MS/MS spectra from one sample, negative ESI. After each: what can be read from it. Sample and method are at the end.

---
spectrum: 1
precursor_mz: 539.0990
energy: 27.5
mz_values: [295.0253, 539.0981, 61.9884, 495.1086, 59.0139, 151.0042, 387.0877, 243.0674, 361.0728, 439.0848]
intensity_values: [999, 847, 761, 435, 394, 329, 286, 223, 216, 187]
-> Tentative composition C30H19O10-.
Peak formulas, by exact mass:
- m/z 59.0139 C2H3O2-
- m/z 243.0674 C14H11O4-
- m/z 361.0728 C21H13O6- (C9H6O4 lost)
- m/z 387.0877 C23H15O6- (C7H4O4 lost)
- m/z 495.1086 C29H19O8- (CO2 lost)
- m/z 539.0981 C30H19O10- (precursor)

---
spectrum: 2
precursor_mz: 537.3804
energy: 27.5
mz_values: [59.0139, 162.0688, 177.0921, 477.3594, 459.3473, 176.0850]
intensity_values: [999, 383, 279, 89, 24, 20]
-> Tentative composition C31H53O7-.
Peak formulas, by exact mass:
- m/z 59.0139 C2H3O2-
- m/z 162.0688 C10H10O2-•
- m/z 177.0921 C11H13O2-
- m/z 477.3594 C29H49O5- (C2H4O2 lost)

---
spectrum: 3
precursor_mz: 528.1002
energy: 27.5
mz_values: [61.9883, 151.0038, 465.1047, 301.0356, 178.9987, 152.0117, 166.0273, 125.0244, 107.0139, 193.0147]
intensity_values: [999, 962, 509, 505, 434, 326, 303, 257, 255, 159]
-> Formula candidates: C21H22NO15-, score 0.83; C22H26NO10S2-, score 0.12. Under C21H22NO15-: peaks explained: 301.0356 C15H9O7-, 193.0147 C9H5O5-, 125.0244 C6H5O3-.

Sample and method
Study organism: Cercis glabra
Instrument: Q Exactive
Study: Reference metabolome of Cercis glabra, several tissues, redundant spectra removed
